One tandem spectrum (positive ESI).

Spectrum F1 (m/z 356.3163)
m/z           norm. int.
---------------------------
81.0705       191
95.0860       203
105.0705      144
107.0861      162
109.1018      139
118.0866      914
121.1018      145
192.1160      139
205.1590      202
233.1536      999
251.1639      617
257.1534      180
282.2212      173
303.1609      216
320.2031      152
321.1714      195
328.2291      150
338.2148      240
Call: Ion formula C21H42NO3+; adduct and structure open. Observed at 548 s.

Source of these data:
Source given for the study: environmental samples
Instrument: Q Exactive
Preparation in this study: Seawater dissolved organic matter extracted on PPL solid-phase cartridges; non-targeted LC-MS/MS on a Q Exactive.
Extract: PPL solid-phase extraction
Material: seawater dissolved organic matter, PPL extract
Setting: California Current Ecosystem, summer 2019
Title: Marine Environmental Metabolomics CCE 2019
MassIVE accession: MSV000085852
